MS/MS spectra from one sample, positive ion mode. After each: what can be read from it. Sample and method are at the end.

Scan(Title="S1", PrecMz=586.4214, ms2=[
    (586.422, 1.00, "C34H56N3O5+ (precursor)"),
    (199.107, 0.65, "C9H15N2O3+"),
    (137.132, 0.31),
    (583.395, 0.25),
    (153.102, 0.19, "C8H13N2O+"),
    (84.081, 0.14, "C5H10N+"),
    (180.087, 0.14, "C6H14NO5+"),
    (95.086, 0.13, "C7H11+"),
    (526.352, 0.12, "C32H48NO5+ (loss of C2H8N2)"),
    (388.320, 0.09),
    (551.368, 0.09),
    (568.364, 0.08),
    (81.070, 0.08, "C6H9+"),
    (200.110, 0.07)
])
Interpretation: Tentative composition C34H56N3O5+. Estimated probability 0.72. RT 10.4 min.

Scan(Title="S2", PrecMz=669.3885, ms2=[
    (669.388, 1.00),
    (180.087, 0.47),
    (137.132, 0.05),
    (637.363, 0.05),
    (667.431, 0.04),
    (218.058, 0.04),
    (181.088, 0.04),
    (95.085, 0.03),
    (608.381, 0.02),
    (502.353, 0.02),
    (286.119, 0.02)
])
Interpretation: Neutral losses: CH4O to 637.363. By mass alone: 95.085 C7H11+. No formula scored well. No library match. RT 10.6 min.

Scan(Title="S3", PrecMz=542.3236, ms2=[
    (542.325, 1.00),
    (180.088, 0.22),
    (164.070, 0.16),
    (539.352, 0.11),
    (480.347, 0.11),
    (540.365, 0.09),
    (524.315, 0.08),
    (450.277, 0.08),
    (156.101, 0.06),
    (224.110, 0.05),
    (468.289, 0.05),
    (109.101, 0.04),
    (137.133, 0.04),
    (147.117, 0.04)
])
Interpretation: Neutral losses: H2O to 524.315. By mass alone: 147.117 C11H15+, 109.101 C8H13+. No formula scored well. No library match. RT 10.5 min.

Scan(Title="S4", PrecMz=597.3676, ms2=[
    (597.368, 1.00, "C30H53N4O6S+ (precursor)"),
    (244.132, 0.41, "C15H18NO2+"),
    (335.214, 0.19, "C19H31N2OS+"),
    (126.037, 0.18, "C6H8NS+"),
    (130.086, 0.16, "C6H12NO2+"),
    (165.163, 0.13, "C12H21+"),
    (367.241, 0.10, "C20H35N2O2S+"),
    (186.094, 0.09, "C9H16NOS+"),
    (448.299, 0.09),
    (355.223, 0.08, "C18H31N2O5+"),
    (508.320, 0.08, "C27H46N3O4S+ (loss of C3H7NO2)"),
    (480.325, 0.08),
    (558.380, 0.07),
    (109.101, 0.07, "C8H13+")
])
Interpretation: C30H53N4O6S+; most likely C30H52N4O6S as [M+H]+. No structure assigned. This scan alone may not settle the call. Estimated probability 0.75. RT 10.6 min.

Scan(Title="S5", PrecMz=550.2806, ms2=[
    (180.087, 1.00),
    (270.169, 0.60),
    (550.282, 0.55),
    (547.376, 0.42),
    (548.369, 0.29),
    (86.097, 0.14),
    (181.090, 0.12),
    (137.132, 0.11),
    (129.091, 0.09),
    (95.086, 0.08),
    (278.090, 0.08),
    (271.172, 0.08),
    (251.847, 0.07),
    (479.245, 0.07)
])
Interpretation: By mass alone: 95.086 C7H11+, 86.097 C5H12N+. No formula scored well. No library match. RT 10.6 min.

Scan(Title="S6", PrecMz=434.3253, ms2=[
    (434.326, 1.00, "C26H44NO4+ (precursor)"),
    (378.301, 0.14, "C23H40NO3+ (loss of C3H4O)"),
    (95.086, 0.10, "C7H11+"),
    (121.101, 0.10),
    (258.125, 0.09),
    (109.101, 0.09, "C8H13+"),
    (123.117, 0.08),
    (107.086, 0.08, "C8H11+"),
    (81.070, 0.08, "C6H9+"),
    (137.132, 0.08),
    (133.101, 0.08, "C10H13+"),
    (276.145, 0.07),
    (126.091, 0.07, "C7H12NO+"),
    (135.116, 0.07)
])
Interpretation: Tentative composition C26H44NO4+. Estimated probability 0.56. RT 10.5 min.

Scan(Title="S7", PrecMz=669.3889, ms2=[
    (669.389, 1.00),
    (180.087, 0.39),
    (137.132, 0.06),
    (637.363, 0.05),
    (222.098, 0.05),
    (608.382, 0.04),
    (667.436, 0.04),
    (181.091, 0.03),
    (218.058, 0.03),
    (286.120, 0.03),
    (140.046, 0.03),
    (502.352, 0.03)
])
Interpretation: Neutral losses: CH4O to 637.363. No formula scored well. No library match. RT 10.6 min.

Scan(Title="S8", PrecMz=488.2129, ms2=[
    (155.063, 1.00),
    (486.347, 0.40),
    (120.081, 0.23, "C8H10N+"),
    (86.006, 0.16, "C3H4NS+"),
    (70.066, 0.12, "C4H8N+"),
    (124.112, 0.11, "C8H14N+"),
    (180.087, 0.09),
    (149.096, 0.09, "C10H13O+"),
    (156.066, 0.07),
    (488.212, 0.06, "C26H35ClN3O2S+ (precursor)"),
    (485.336, 0.05),
    (123.116, 0.04),
    (442.354, 0.04),
    (95.085, 0.03)
])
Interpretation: C26H35ClN3O2S+; most likely C26H34ClN3O2S as [M+H]+. No structure assigned. Class: Carboxylic acids and derivatives. Estimated probability 0.72. RT 10.6 min.

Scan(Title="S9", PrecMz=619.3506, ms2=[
    (619.350, 1.00, "C30H52N4NaO6S+ (precursor)"),
    (530.302, 0.25),
    (180.088, 0.19, "C6H14NO5+"),
    (531.306, 0.07),
    (435.228, 0.07),
    (137.132, 0.05),
    (421.152, 0.04, "C17H26N4NaO5S+"),
    (168.065, 0.03, "C8H10NO3+"),
    (540.006, 0.03),
    (95.085, 0.03, "C7H11+"),
    (332.104, 0.03)
])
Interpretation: C30H52N4NaO6S+; most likely C30H52N4O6S as [M+Na]+. No structure assigned. This ion alone may not settle the call. Estimated probability 0.77. RT 10.7 min.

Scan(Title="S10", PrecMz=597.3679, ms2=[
    (597.368, 1.00, "C30H53N4O6S+ (precursor)"),
    (244.133, 0.75, "C15H18NO2+"),
    (335.214, 0.22, "C19H31N2OS+"),
    (355.222, 0.16, "C18H31N2O5+"),
    (126.037, 0.15, "C6H8NS+"),
    (245.136, 0.13),
    (480.324, 0.12),
    (165.163, 0.11, "C12H21+"),
    (367.241, 0.10, "C20H35N2O2S+"),
    (186.094, 0.10, "C9H16NOS+"),
    (130.086, 0.09, "C6H12NO2+"),
    (193.158, 0.09, "C13H21O+"),
    (109.101, 0.09, "C8H13+"),
    (448.299, 0.08)
])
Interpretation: Tentative composition C30H53N4O6S+. This scan alone may not settle the call. Estimated probability 0.74. RT 10.6 min.

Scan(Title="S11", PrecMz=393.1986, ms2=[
    (188.052, 1.00, "C11H10NS+"),
    (393.199, 0.92, "C24H29N2OS+ (precursor)"),
    (91.054, 0.44, "C7H7+"),
    (205.079, 0.23, "C11H13N2S+"),
    (105.070, 0.14, "C8H9+"),
    (189.055, 0.14),
    (92.058, 0.04),
    (190.050, 0.04),
    (120.081, 0.04),
    (119.085, 0.03),
    (161.132, 0.03),
    (173.029, 0.02),
    (137.132, 0.02),
    (206.082, 0.02)
])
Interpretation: Tentative composition C24H29N2OS+. Estimated probability 0.68. RT 10.5 min.

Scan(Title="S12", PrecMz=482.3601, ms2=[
    (482.361, 1.00),
    (104.107, 0.65, "C5H14NO+"),
    (480.357, 0.49),
    (184.073, 0.30, "C5H15NO4P+"),
    (124.999, 0.18, "C2H6O4P+"),
    (462.348, 0.15),
    (86.097, 0.13, "C5H12N+"),
    (95.086, 0.12, "C7H11+"),
    (137.132, 0.11),
    (121.101, 0.09),
    (95.061, 0.08),
    (109.102, 0.08, "C8H13+"),
    (424.284, 0.08, "C20H43NO6P+ (loss of C4H10)"),
    (81.070, 0.07, "C6H9+")
])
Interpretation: Probably LPC O-16:0, C24H52NO6P, as [M+H]+. This scan alone may not settle the call. Estimated probability 0.83. RT 10.4 min.

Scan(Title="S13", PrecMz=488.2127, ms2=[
    (155.063, 1.00),
    (120.080, 0.28, "C8H10N+"),
    (486.347, 0.28),
    (70.066, 0.15, "C4H8N+"),
    (86.006, 0.13, "C3H4NS+"),
    (124.112, 0.09, "C8H14N+"),
    (156.066, 0.07),
    (149.095, 0.07, "C10H13O+"),
    (180.087, 0.06),
    (488.212, 0.05, "C26H35ClN3O2S+ (precursor)"),
    (123.117, 0.05),
    (157.060, 0.03),
    (334.156, 0.03),
    (95.086, 0.03)
])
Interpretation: C26H35ClN3O2S+; most likely C26H34ClN3O2S as [M+H]+. No structure assigned. Class: Carboxylic acids and derivatives. Estimated probability 0.73. RT 10.6 min.

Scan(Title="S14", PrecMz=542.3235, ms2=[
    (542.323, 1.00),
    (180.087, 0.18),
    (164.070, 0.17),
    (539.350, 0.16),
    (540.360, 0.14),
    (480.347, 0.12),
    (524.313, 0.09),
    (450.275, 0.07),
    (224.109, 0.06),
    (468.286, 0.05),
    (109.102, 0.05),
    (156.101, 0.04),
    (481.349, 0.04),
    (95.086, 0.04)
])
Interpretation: Neutral losses: H2O to 524.313. By mass alone: 109.102 C8H13+, 95.086 C7H11+. No formula scored well. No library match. RT 10.6 min.

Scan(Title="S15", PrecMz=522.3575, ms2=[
    (522.357, 1.00, "C26H53NO7P+ (precursor)"),
    (137.132, 0.33),
    (95.086, 0.26, "C7H11+"),
    (81.070, 0.12, "C6H9+"),
    (109.101, 0.07, "C8H13+"),
    (230.080, 0.06),
    (520.342, 0.05),
    (123.116, 0.05),
    (137.059, 0.04, "C8H9O2+"),
    (138.135, 0.04),
    (107.085, 0.03, "C8H11+"),
    (93.070, 0.03, "C7H9+"),
    (121.100, 0.02),
    (135.116, 0.02)
])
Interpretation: Tentative composition C26H53NO7P+. This scan alone may not settle the call. Estimated probability 0.84. RT 10.7 min.

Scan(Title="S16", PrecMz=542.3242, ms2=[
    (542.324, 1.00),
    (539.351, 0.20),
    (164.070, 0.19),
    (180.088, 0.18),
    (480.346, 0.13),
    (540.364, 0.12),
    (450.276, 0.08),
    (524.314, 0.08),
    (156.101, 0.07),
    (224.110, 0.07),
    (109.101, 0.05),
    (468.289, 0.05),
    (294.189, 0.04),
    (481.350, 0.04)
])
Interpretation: Neutral losses: H2O to 524.314. By mass alone: 109.101 C8H13+. No formula scored well. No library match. RT 10.6 min.

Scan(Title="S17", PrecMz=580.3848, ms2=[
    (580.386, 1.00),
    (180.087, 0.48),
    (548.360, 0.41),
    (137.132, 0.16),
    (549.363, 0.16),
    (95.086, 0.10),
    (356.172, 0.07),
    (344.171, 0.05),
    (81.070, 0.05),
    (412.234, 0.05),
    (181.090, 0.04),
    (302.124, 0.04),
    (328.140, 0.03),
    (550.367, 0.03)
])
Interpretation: Neutral losses: CH4O to 548.360. By mass alone: 95.086 C7H11+, 81.070 C6H9+. Candidate ion formulas, none certain: C32H54NO8+, score 0.33. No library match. RT 10.5 min.

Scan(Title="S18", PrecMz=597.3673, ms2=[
    (597.367, 1.00, "C30H53N4O6S+ (precursor)"),
    (244.132, 0.60, "C15H18NO2+"),
    (335.215, 0.24),
    (126.037, 0.18, "C6H8NS+"),
    (130.086, 0.17, "C6H12NO2+"),
    (355.222, 0.12, "C18H31N2O5+"),
    (165.164, 0.11, "C12H21+"),
    (480.324, 0.10),
    (448.299, 0.10, "C25H42N3O2S+"),
    (367.241, 0.09, "C20H35N2O2S+"),
    (245.136, 0.09),
    (186.095, 0.09, "C9H16NOS+"),
    (109.101, 0.09, "C8H13+"),
    (193.159, 0.08, "C13H21O+")
])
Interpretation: C30H53N4O6S+; most likely C30H52N4O6S as [M+H]+. No structure assigned. This scan alone may not settle the call. Estimated probability 0.74. RT 10.6 min.

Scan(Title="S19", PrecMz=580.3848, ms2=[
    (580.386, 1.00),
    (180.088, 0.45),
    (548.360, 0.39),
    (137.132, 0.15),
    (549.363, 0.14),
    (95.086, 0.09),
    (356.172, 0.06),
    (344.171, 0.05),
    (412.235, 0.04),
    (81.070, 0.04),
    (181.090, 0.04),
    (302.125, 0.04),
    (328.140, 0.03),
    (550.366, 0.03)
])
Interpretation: Neutral losses: CH4O to 548.360. By mass alone: 95.086 C7H11+, 81.070 C6H9+. Candidate ion formulas, none certain: C32H54NO8+, score 0.33. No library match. RT 10.4 min.

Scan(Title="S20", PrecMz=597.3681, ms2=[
    (597.368, 1.00, "C30H53N4O6S+ (precursor)"),
    (335.215, 0.25),
    (126.037, 0.20, "C6H8NS+"),
    (165.163, 0.13, "C12H21+"),
    (186.094, 0.11, "C9H16NOS+"),
    (367.241, 0.10, "C20H35N2O2S+"),
    (480.326, 0.10, "C26H46N3O3S+"),
    (448.299, 0.09),
    (508.320, 0.09, "C27H46N3O4S+ (loss of C3H7NO2)"),
    (193.158, 0.08, "C13H21O+"),
    (109.101, 0.08, "C8H13+"),
    (169.042, 0.07, "C7H9N2OS+"),
    (86.097, 0.07, "C5H12N+"),
    (282.127, 0.06)
])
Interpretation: C30H53N4O6S+; most likely C30H52N4O6S as [M+H]+. No structure assigned. Estimated probability 0.82. RT 10.7 min.
Candidates for C30H52N4O6S [M+H]+, with the chance of each: CCCC(CCC(C)C1OC(=O)C(C)NC(=O)C(C(C)C)N(C)C(=O)C2(C)CSC(=N2)C(C)NC(=O)C1(C)C)OC (in silico) (9%) | CCCC(CCC(C)C1OC(=O)C(C)NC(=O)C(C(C)CC)NC(=O)C2(C)CSC(=N2)C(C)NC(=O)C1(C)C)OC (in silico) (5%) | none of these (86%)

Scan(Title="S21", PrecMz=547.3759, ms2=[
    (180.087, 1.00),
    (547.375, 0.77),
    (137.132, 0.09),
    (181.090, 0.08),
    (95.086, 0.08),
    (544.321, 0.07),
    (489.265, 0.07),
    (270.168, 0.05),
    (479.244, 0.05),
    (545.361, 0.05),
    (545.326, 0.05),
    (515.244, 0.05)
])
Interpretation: By mass alone: 95.086 C7H11+. Candidate ion formulas, none certain: C28H55N2O6S+, score 0.12. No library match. RT 10.7 min.

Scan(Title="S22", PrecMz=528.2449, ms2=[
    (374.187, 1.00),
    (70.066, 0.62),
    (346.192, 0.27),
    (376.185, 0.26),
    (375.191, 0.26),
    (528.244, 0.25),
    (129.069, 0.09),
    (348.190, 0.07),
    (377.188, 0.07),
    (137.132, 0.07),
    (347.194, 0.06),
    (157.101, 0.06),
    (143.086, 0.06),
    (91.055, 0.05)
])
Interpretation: By mass alone: 157.101 C12H13+, 143.086 C11H11+, 91.055 C7H7+, 70.066 C4H8N+. Often a marker: 70.066 (proline immonium); isomers are possible. No formula scored well. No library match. RT 10.7 min.

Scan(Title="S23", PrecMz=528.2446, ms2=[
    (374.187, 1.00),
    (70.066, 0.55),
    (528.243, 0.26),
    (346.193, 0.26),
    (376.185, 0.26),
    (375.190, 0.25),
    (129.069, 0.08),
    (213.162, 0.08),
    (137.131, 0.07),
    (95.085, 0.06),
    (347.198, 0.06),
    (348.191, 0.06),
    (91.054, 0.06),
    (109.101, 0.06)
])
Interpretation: By mass alone: 109.101 C8H13+, 91.054 C7H7+, 70.066 C4H8N+. Often a marker: 70.066 (proline immonium); isomers are possible. No formula scored well. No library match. RT 10.7 min.

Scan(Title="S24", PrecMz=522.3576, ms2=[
    (522.358, 1.00, "C26H53NO7P+ (precursor)"),
    (137.132, 0.34),
    (95.086, 0.25, "C7H11+"),
    (81.070, 0.13, "C6H9+"),
    (230.081, 0.06),
    (109.101, 0.06, "C8H13+"),
    (520.343, 0.05),
    (137.059, 0.04, "C8H9O2+"),
    (138.135, 0.04),
    (123.116, 0.04),
    (107.085, 0.03, "C8H11+"),
    (121.101, 0.03),
    (93.070, 0.02, "C7H9+"),
    (96.089, 0.02)
])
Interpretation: Tentative composition C26H53NO7P+. Class: Glycerophospholipids. This scan alone may not settle the call. Estimated probability 0.84. RT 10.7 min.

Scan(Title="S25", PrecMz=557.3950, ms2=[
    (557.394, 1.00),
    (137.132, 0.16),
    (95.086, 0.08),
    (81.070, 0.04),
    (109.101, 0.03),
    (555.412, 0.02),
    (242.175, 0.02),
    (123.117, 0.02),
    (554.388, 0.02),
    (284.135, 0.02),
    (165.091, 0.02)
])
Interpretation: By mass alone: 109.101 C8H13+, 95.086 C7H11+, 81.070 C6H9+. Candidate ion formulas, none certain: C33H53N2O5+, score 0.25. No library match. RT 10.5 min.

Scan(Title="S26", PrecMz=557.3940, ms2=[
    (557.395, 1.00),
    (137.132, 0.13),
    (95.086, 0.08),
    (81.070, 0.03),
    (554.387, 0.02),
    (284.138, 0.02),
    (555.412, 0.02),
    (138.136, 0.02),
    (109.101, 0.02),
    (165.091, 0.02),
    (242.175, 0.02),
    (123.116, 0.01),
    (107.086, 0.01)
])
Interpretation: By mass alone: 109.101 C8H13+, 107.086 C8H11+, 95.086 C7H11+, 81.070 C6H9+. Candidate ion formulas, none certain: C33H53N2O5+, score 0.19. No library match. RT 10.5 min.

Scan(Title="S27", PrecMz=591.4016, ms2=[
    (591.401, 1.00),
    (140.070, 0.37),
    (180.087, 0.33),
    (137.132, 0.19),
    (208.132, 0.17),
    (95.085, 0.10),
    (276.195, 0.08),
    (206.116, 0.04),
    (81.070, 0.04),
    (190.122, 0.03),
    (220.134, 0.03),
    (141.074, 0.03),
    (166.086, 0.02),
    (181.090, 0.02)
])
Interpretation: By mass alone: 95.085 C7H11+, 81.070 C6H9+. Candidate ion formulas, none certain: C33H55N2O7+, score 0.14. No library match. RT 10.6 min.

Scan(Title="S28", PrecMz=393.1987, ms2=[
    (188.052, 1.00, "C11H10NS+"),
    (393.199, 0.90, "C24H29N2OS+ (precursor)"),
    (91.054, 0.46, "C7H7+"),
    (205.079, 0.21, "C11H13N2S+"),
    (189.056, 0.12),
    (105.070, 0.12, "C8H9+"),
    (190.049, 0.04),
    (92.057, 0.04),
    (119.086, 0.04),
    (120.081, 0.04),
    (206.082, 0.03),
    (137.133, 0.02),
    (161.132, 0.02),
    (173.029, 0.02)
])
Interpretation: Tentative composition C24H29N2OS+. Estimated probability 0.68. RT 10.4 min.

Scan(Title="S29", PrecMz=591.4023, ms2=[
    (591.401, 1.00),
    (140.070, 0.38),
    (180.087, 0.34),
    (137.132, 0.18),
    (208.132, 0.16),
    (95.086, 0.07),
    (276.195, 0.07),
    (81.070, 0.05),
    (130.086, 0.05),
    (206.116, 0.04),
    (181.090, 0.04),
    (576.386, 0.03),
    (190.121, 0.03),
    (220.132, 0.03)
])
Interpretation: By mass alone: 95.086 C7H11+, 81.070 C6H9+. Candidate ion formulas, none certain: C33H55N2O7+, score 0.09. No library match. RT 10.6 min.

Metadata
Species: Tethya (sponge)
Setting: Solomon Islands
Method: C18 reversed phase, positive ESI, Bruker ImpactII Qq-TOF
Material: frozen sponge tissue
Extract: dichloromethane-methanol (1:1)
Data set: Mass spec data for marine sponges of disparate phylogeny
Keywords: Marine sponge, Natural products
